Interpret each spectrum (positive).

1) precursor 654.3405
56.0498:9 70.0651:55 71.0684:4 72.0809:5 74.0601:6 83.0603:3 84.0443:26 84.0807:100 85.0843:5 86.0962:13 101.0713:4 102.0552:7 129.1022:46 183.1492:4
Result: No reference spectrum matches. No formula scored well. By mass alone: 129.1022 C6H13N2O+, 102.0552 C4H8NO2+, 86.0962 C5H12N+, 84.0807 C5H10N+, 84.0443 C4H6NO+, 74.0601 C3H8NO+, 72.0809 C4H10N+, 70.0651 C4H8N+, 56.0498 C3H6N+. Possible markers: 84.0807 (lysine or pipecolate immonium), 84.0443 (glutamate or glutamine fragment), 70.0651 (proline immonium). tR 3.3 min.

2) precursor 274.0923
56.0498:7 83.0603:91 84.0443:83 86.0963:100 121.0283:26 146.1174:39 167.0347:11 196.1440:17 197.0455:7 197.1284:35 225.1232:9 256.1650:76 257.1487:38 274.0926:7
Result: Ion formula C11H16NO7+; adduct and structure open. This scan alone may not settle the call. tR 3.7 min.

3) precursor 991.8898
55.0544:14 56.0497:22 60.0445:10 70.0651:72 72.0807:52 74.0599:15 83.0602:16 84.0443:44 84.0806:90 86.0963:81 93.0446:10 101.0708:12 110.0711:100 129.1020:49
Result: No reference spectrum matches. No formula scored well. By mass alone: 129.1020 C6H13N2O+, 110.0711 C5H8N3+, 101.0708 C4H9N2O+, 93.0446 C5H5N2+, 86.0963 C5H12N+, 84.0806 C5H10N+, 84.0443 C4H6NO+, 83.0602 C4H7N2+, 74.0599 C3H8NO+, 72.0807 C4H10N+, 70.0651 C4H8N+, 60.0445 C2H6NO+, 56.0497 C3H6N+, 55.0544 C4H7+. Possible markers: 110.0711 (histidine immonium), 86.0963 (leucine or isoleucine immonium), 84.0806 (lysine or pipecolate immonium). tR 4.1 min.

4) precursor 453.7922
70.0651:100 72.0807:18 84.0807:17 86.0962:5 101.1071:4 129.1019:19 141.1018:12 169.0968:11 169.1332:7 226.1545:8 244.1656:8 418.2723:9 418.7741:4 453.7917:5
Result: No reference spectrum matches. No formula scored well. By mass alone: 169.1332 C9H17N2O+, 169.0968 C8H13N2O2+, 141.1018 C7H13N2O+, 129.1019 C6H13N2O+, 86.0962 C5H12N+, 84.0807 C5H10N+, 72.0807 C4H10N+, 70.0651 C4H8N+. Possible markers: 84.0807 (lysine or pipecolate immonium), 70.0651 (proline immonium). tR 3.2 min.

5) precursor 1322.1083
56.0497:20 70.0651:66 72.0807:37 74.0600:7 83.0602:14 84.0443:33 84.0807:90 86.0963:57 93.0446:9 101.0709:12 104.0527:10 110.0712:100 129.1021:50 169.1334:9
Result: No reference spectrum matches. No formula scored well. By mass alone: 169.1334 C9H17N2O+, 129.1021 C6H13N2O+, 110.0712 C5H8N3+, 101.0709 C4H9N2O+, 93.0446 C5H5N2+, 86.0963 C5H12N+, 84.0807 C5H10N+, 84.0443 C4H6NO+, 83.0602 C4H7N2+, 74.0600 C3H8NO+, 72.0807 C4H10N+, 70.0651 C4H8N+, 56.0497 C3H6N+. Possible markers: 110.0712 (histidine immonium), 86.0963 (leucine or isoleucine immonium), 84.0807 (lysine or pipecolate immonium). tR 4.2 min.

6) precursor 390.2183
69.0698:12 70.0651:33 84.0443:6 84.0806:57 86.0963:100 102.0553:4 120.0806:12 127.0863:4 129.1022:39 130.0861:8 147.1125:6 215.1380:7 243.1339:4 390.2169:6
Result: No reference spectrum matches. No formula scored well. By mass alone: 147.1125 C6H15N2O2+, 130.0861 C6H12NO2+, 129.1022 C6H13N2O+, 120.0806 C8H10N+, 86.0963 C5H12N+, 84.0806 C5H10N+, 84.0443 C4H6NO+, 70.0651 C4H8N+, 69.0698 C5H9+. Possible markers: 86.0963 (leucine or isoleucine immonium), 84.0806 (lysine or pipecolate immonium), 70.0651 (proline immonium). tR 3.0 min.

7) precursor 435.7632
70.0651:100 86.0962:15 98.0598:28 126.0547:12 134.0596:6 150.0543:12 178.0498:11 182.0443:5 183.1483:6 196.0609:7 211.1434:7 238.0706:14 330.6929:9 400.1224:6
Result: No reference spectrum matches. No formula scored well. By mass alone: 126.0547 C6H8NO2+, 98.0598 C5H8NO+, 86.0962 C5H12N+, 70.0651 C4H8N+. Possible markers: 86.0962 (leucine or isoleucine immonium), 70.0651 (proline immonium). tR 3.5 min.

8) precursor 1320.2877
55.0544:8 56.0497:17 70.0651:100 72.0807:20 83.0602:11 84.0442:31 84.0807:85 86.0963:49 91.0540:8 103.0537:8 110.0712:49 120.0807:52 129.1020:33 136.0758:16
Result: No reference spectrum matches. No formula scored well. By mass alone: 136.0758 C8H10NO+, 129.1020 C6H13N2O+, 120.0807 C8H10N+, 110.0712 C5H8N3+, 103.0537 C8H7+, 91.0540 C7H7+, 86.0963 C5H12N+, 84.0807 C5H10N+, 84.0442 C4H6NO+, 83.0602 C4H7N2+, 72.0807 C4H10N+, 70.0651 C4H8N+, 56.0497 C3H6N+, 55.0544 C4H7+. Possible markers: 136.0758 (tyrosine immonium), 120.0807 (phenylalanine immonium), 110.0712 (histidine immonium). tR 4.8 min.

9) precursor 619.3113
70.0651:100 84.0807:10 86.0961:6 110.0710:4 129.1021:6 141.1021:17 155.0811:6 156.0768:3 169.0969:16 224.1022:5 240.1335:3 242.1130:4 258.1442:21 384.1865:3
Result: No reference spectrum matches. No formula scored well. By mass alone: 169.0969 C8H13N2O2+, 155.0811 C7H11N2O2+, 141.1021 C7H13N2O+, 129.1021 C6H13N2O+, 86.0961 C5H12N+, 84.0807 C5H10N+, 70.0651 C4H8N+. Possible markers: 70.0651 (proline immonium). tR 3.4 min.

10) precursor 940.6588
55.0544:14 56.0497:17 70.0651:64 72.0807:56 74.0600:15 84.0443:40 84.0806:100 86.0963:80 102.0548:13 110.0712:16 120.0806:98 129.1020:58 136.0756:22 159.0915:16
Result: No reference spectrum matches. No formula scored well. By mass alone: 159.0915 C10H11N2+, 136.0756 C8H10NO+, 129.1020 C6H13N2O+, 120.0806 C8H10N+, 110.0712 C5H8N3+, 102.0548 C4H8NO2+, 86.0963 C5H12N+, 84.0806 C5H10N+, 84.0443 C4H6NO+, 74.0600 C3H8NO+, 72.0807 C4H10N+, 70.0651 C4H8N+, 56.0497 C3H6N+, 55.0544 C4H7+. Possible markers: 159.0915 (tryptophan immonium), 136.0756 (tyrosine immonium), 120.0806 (phenylalanine immonium). tR 4.7 min.

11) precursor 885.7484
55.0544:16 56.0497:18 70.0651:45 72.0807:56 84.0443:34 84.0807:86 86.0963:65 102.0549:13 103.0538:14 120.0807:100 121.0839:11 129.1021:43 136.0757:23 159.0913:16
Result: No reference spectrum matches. No formula scored well. By mass alone: 159.0913 C10H11N2+, 136.0757 C8H10NO+, 129.1021 C6H13N2O+, 120.0807 C8H10N+, 103.0538 C8H7+, 102.0549 C4H8NO2+, 86.0963 C5H12N+, 84.0807 C5H10N+, 84.0443 C4H6NO+, 72.0807 C4H10N+, 70.0651 C4H8N+, 56.0497 C3H6N+, 55.0544 C4H7+. Possible markers: 159.0913 (tryptophan immonium), 136.0757 (tyrosine immonium), 120.0807 (phenylalanine immonium). tR 4.7 min.

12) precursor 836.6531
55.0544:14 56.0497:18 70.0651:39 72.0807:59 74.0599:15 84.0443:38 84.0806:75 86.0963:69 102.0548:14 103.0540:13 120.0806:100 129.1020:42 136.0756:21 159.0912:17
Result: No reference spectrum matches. No formula scored well. By mass alone: 159.0912 C10H11N2+, 136.0756 C8H10NO+, 129.1020 C6H13N2O+, 120.0806 C8H10N+, 103.0540 C8H7+, 102.0548 C4H8NO2+, 86.0963 C5H12N+, 84.0806 C5H10N+, 84.0443 C4H6NO+, 74.0599 C3H8NO+, 72.0807 C4H10N+, 70.0651 C4H8N+, 56.0497 C3H6N+, 55.0544 C4H7+. Possible markers: 159.0912 (tryptophan immonium), 136.0756 (tyrosine immonium), 120.0806 (phenylalanine immonium). tR 4.6 min.

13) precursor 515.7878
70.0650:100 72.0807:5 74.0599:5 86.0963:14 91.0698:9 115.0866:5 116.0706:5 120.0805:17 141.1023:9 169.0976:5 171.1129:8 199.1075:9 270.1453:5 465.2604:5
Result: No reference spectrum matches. No formula scored well. By mass alone: 171.1129 C8H15N2O2+, 141.1023 C7H13N2O+, 120.0805 C8H10N+, 116.0706 C5H10NO2+, 115.0866 C5H11N2O+, 86.0963 C5H12N+, 72.0807 C4H10N+, 70.0650 C4H8N+. Possible markers: 120.0805 (phenylalanine immonium), 70.0650 (proline immonium). tR 4.0 min.

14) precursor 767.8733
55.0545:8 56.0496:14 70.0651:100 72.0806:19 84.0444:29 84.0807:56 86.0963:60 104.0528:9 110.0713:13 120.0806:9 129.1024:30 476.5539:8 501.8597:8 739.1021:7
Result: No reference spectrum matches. No formula scored well. By mass alone: 129.1024 C6H13N2O+, 120.0806 C8H10N+, 110.0713 C5H8N3+, 86.0963 C5H12N+, 84.0807 C5H10N+, 84.0444 C4H6NO+, 72.0806 C4H10N+, 70.0651 C4H8N+, 56.0496 C3H6N+, 55.0545 C4H7+. Possible markers: 86.0963 (leucine or isoleucine immonium), 84.0807 (lysine or pipecolate immonium), 84.0444 (glutamate or glutamine fragment). tR 4.4 min.

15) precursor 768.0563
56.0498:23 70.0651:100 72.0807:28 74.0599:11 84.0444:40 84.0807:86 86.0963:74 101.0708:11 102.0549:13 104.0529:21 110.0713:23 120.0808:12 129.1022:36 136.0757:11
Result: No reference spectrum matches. No formula scored well. By mass alone: 136.0757 C8H10NO+, 129.1022 C6H13N2O+, 120.0808 C8H10N+, 110.0713 C5H8N3+, 102.0549 C4H8NO2+, 101.0708 C4H9N2O+, 86.0963 C5H12N+, 84.0807 C5H10N+, 84.0444 C4H6NO+, 74.0599 C3H8NO+, 72.0807 C4H10N+, 70.0651 C4H8N+, 56.0498 C3H6N+. Possible markers: 110.0713 (histidine immonium), 86.0963 (leucine or isoleucine immonium), 84.0807 (lysine or pipecolate immonium). tR 4.4 min.

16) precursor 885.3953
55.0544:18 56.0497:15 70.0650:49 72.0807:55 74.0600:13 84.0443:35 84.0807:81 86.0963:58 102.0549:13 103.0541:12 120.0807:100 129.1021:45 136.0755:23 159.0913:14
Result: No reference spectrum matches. No formula scored well. By mass alone: 159.0913 C10H11N2+, 136.0755 C8H10NO+, 129.1021 C6H13N2O+, 120.0807 C8H10N+, 103.0541 C8H7+, 102.0549 C4H8NO2+, 86.0963 C5H12N+, 84.0807 C5H10N+, 84.0443 C4H6NO+, 74.0600 C3H8NO+, 72.0807 C4H10N+, 70.0650 C4H8N+, 56.0497 C3H6N+, 55.0544 C4H7+. Possible markers: 136.0755 (tyrosine immonium), 120.0807 (phenylalanine immonium), 86.0963 (leucine or isoleucine immonium). tR 4.7 min.

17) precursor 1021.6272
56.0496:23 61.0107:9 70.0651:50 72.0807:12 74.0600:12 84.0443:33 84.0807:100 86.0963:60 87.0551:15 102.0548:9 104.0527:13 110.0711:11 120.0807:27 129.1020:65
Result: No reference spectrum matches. No formula scored well. By mass alone: 129.1020 C6H13N2O+, 120.0807 C8H10N+, 110.0711 C5H8N3+, 102.0548 C4H8NO2+, 87.0551 C3H7N2O+, 86.0963 C5H12N+, 84.0807 C5H10N+, 84.0443 C4H6NO+, 74.0600 C3H8NO+, 72.0807 C4H10N+, 70.0651 C4H8N+, 56.0496 C3H6N+. Possible markers: 120.0807 (phenylalanine immonium), 86.0963 (leucine or isoleucine immonium), 84.0807 (lysine or pipecolate immonium). tR 4.6 min.

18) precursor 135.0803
79.0543:6[C6H7+ (C3H4O lost)] 91.0633:5 91.0697:6 105.0698:13[C8H9+ (CH2O lost)] 107.0854:100[C8H11+ (CO lost)] 109.0647:10[C7H9O+ (C2H2 lost)] 119.0601:8 135.0807:12[C9H11O+ precursor]
Result: Likely formula C9H10O ([M+H]+, ion C9H11O+). Estimated probability 0.86. tR 4.6 min.
Structure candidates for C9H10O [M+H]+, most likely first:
- 3,4-Dimethylbenzaldehyde, Cc1ccc(C=O)cc1C, p=15%
- 2,4-Dimethylbenzaldehyde, Cc1ccc(C=O)c(C)c1, p=7%
- 3,5-Dimethylbenzaldehyde, Cc1cc(C)cc(C=O)c1, p=4%
- not listed, p=74%

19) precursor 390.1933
56.0496:25[C3H6N+] 81.0697:30[C6H9+] 82.0650:17[C5H8N+] 86.0058:31[C3H4NS+] 91.0542:22[C7H7+] 93.0699:23[C7H9+] 97.0104:33[C5H5S+] 105.0698:25[C8H9+] 132.0112:24[C4H6NO2S+] 270.1516:21[C14H24NO2S+] 294.2053:30[C17H28NO3+ (CH4O3S lost)] 298.1466:23[C15H24NO3S+ (C3H8O3 lost)] 372.1829:91[C18H30NO5S+ (H2O lost)] 390.1933:100[C18H32NO6S+ precursor]
Result: Ion formula probably C18H32NO6S+. This scan alone may not settle the call. Estimated probability 0.78. tR 4.7 min.

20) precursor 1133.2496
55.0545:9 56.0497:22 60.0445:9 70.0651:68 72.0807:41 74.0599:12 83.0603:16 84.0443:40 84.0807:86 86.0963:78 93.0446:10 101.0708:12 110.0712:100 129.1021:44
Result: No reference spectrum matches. No formula scored well. By mass alone: 129.1021 C6H13N2O+, 110.0712 C5H8N3+, 101.0708 C4H9N2O+, 93.0446 C5H5N2+, 86.0963 C5H12N+, 84.0807 C5H10N+, 84.0443 C4H6NO+, 83.0603 C4H7N2+, 74.0599 C3H8NO+, 72.0807 C4H10N+, 70.0651 C4H8N+, 60.0445 C2H6NO+, 56.0497 C3H6N+, 55.0545 C4H7+. Possible markers: 110.0712 (histidine immonium), 86.0963 (leucine or isoleucine immonium), 84.0807 (lysine or pipecolate immonium). tR 4.2 min.

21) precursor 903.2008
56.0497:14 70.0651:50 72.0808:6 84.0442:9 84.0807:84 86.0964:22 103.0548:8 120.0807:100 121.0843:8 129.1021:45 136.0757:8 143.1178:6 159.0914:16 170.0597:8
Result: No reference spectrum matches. No formula scored well. By mass alone: 159.0914 C10H11N2+, 143.1178 C7H15N2O+, 136.0757 C8H10NO+, 129.1021 C6H13N2O+, 120.0807 C8H10N+, 103.0548 C8H7+, 86.0964 C5H12N+, 84.0807 C5H10N+, 84.0442 C4H6NO+, 72.0808 C4H10N+, 70.0651 C4H8N+, 56.0497 C3H6N+. Possible markers: 159.0914 (tryptophan immonium), 120.0807 (phenylalanine immonium), 86.0964 (leucine or isoleucine immonium). tR 4.2 min.

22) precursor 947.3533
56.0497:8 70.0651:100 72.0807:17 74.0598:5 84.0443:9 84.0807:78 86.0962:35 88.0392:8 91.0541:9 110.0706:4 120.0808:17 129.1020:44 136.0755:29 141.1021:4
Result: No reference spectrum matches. No formula scored well. By mass alone: 136.0755 C8H10NO+, 129.1020 C6H13N2O+, 120.0808 C8H10N+, 91.0541 C7H7+, 88.0392 C3H6NO2+, 86.0962 C5H12N+, 84.0807 C5H10N+, 84.0443 C4H6NO+, 72.0807 C4H10N+, 70.0651 C4H8N+, 56.0497 C3H6N+. Possible markers: 136.0755 (tyrosine immonium), 120.0808 (phenylalanine immonium), 86.0962 (leucine or isoleucine immonium). tR 4.5 min.

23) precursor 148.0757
84.0443:35[C4H6NO+ (C5H4 lost)] 86.0965:11 89.9398:6 102.0553:7 102.0917:6 103.0545:15[C8H7+ (CH3NO lost)] 107.9508:7 120.0446:6[C7H6NO+ (C2H4 lost)] 120.0809:17[C8H10N+ (CO lost)] 124.9771:11 130.0500:6 131.0493:11[C9H7O+ (NH3 lost)] 133.0525:9[C8H7NO+•] 148.0755:100[C9H10NO+ precursor]
Result: Tentatively Phenylalanine, NC(Cc1ccccc1)C(=O)O (C9H11NO2, [M+H-H2O]+). This ion alone may not settle the call. Estimated probability 0.55. tR 3.0 min.

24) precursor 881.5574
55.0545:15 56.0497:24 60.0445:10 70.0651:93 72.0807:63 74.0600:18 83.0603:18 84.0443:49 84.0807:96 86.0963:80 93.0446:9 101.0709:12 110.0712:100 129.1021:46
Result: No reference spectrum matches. No formula scored well. By mass alone: 129.1021 C6H13N2O+, 110.0712 C5H8N3+, 101.0709 C4H9N2O+, 93.0446 C5H5N2+, 86.0963 C5H12N+, 84.0807 C5H10N+, 84.0443 C4H6NO+, 83.0603 C4H7N2+, 74.0600 C3H8NO+, 72.0807 C4H10N+, 70.0651 C4H8N+, 60.0445 C2H6NO+, 56.0497 C3H6N+, 55.0545 C4H7+. Possible markers: 110.0712 (histidine immonium), 86.0963 (leucine or isoleucine immonium), 84.0807 (lysine or pipecolate immonium). tR 4.2 min.

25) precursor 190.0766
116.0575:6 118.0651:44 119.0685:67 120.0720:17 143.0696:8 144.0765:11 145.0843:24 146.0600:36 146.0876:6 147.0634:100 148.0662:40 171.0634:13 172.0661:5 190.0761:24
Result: Reads as siloxane background ion. Estimated probability 0.95. tR 2.9 min.

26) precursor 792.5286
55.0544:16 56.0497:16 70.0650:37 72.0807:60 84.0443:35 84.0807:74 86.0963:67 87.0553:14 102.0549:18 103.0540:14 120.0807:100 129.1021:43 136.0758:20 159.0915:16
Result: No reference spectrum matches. No formula scored well. By mass alone: 159.0915 C10H11N2+, 136.0758 C8H10NO+, 129.1021 C6H13N2O+, 120.0807 C8H10N+, 103.0540 C8H7+, 102.0549 C4H8NO2+, 87.0553 C3H7N2O+, 86.0963 C5H12N+, 84.0807 C5H10N+, 84.0443 C4H6NO+, 72.0807 C4H10N+, 70.0650 C4H8N+, 56.0497 C3H6N+, 55.0544 C4H7+. Possible markers: 159.0915 (tryptophan immonium), 136.0758 (tyrosine immonium), 120.0807 (phenylalanine immonium). tR 4.7 min.

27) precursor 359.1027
61.0106:6[C2H5S+] 70.0652:8[C4H8N+] 72.0444:20[C3H6NO+] 85.0647:7[C5H9O+] 88.0213:17[C3H6NS+] 114.0371:6[C5H8NS+] 132.0477:14[C5H10NOS+ from *CCC(=O)NCCS] 142.0864:10[C7H12NO2+] 159.0596:4 175.0534:4 184.0970:7[C9H14NO3+] 261.1262:100[C11H21N2O3S+ from *CC(C)(C)C(O)C(=O)NCCC(=O)NCCS] 279.0263:7 359.1012:6[C11H24N2O7PS+ precursor]
Result: [M+H]+ of C11H23N2O7PS, probably Phosphopantetheine, CC(C)(COP(=O)(O)O)C(O)C(=O)NCCC(=O)NCCS. Estimated probability 0.79. tR 2.8 min.
Structure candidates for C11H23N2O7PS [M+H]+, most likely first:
- Phosphopantetheine, CC(C)(COP(=O)(O)O)C(O)C(=O)NCCC(=O)NCCS, p=79%
- not listed, p=21%

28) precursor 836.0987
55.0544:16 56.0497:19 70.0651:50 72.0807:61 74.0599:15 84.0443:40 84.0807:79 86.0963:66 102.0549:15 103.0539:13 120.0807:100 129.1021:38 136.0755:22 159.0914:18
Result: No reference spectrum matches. No formula scored well. By mass alone: 159.0914 C10H11N2+, 136.0755 C8H10NO+, 129.1021 C6H13N2O+, 120.0807 C8H10N+, 103.0539 C8H7+, 102.0549 C4H8NO2+, 86.0963 C5H12N+, 84.0807 C5H10N+, 84.0443 C4H6NO+, 74.0599 C3H8NO+, 72.0807 C4H10N+, 70.0651 C4H8N+, 56.0497 C3H6N+, 55.0544 C4H7+. Possible markers: 159.0914 (tryptophan immonium), 136.0755 (tyrosine immonium), 120.0807 (phenylalanine immonium). tR 4.7 min.

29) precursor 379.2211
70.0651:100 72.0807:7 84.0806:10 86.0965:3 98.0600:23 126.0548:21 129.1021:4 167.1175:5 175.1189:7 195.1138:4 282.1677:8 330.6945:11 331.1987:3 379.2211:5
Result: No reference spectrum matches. No formula scored well. By mass alone: 126.0548 C6H8NO2+, 98.0600 C5H8NO+, 84.0806 C5H10N+, 72.0807 C4H10N+, 70.0651 C4H8N+. Possible markers: 70.0651 (proline immonium). tR 3.1 min.

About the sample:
Organism or sample type: Mus musculus
MS platform: Q Exactive
Material: ileum
Extract: 70% methanol
Study: BAAT knockout mouse metabolome
